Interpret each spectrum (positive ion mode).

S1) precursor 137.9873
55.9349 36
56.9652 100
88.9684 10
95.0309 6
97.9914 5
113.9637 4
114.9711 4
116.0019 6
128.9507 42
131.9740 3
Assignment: Reads as inorganic or metal-containing ion. Confidence 0.80. Observed at 6.7 min.

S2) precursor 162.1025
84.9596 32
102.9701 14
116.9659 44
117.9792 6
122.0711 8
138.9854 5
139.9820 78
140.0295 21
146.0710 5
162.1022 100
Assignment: Reads as inorganic or metal-containing ion. Confidence 0.80. Observed at 6.7 min.

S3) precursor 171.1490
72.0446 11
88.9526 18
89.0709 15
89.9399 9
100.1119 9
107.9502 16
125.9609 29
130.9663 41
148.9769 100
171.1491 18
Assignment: Ion formula probably C9H19N2O+. Some main peaks are unassigned, so the spectrum may be mixed. Observed at 6.8 min.

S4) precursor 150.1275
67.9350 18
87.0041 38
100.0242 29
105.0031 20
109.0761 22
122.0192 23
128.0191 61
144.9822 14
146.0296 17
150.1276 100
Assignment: Ion formula probably C10H16N+. The call may need more than this one scan. Observed at 6.7 min.

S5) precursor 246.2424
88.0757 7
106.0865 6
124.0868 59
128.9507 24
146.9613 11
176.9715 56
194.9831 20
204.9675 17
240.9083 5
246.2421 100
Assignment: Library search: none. No confident formula. Observed at 6.7 min.

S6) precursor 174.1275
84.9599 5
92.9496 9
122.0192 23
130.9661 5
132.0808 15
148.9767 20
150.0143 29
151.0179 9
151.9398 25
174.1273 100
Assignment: Ion formula probably C12H16N+. The call may need more than this one scan. Observed at 6.7 min.

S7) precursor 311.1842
57.0704 7 C4H9+
149.0235 6 C8H5O3+ (C9H22O2 lost)
153.0547 6 C8H9O3+ (C9H18O2 lost)
181.0499 4
209.1172 100 C12H17O3+ (C5H10O2 lost)
210.1201 7
237.1120 84 C13H17O4+ (C4H10O lost)
255.1226 14 C13H19O5+ (C4H8 lost)
288.9282 4
293.1749 4
Assignment: C17H27O5+; most likely C17H26O5 as [M+H]+. No structure assigned. Confidence 0.82. Observed at 6.7 min.

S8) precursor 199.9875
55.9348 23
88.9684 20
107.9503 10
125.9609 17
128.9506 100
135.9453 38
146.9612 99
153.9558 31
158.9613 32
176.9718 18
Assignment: Reads as inorganic or metal-containing ion. Confidence 0.80. Observed at 6.7 min.

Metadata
Acquired on: Q Exactive
Run details: run type: blank; method: Luna 1.6 um C18 Polar
Title: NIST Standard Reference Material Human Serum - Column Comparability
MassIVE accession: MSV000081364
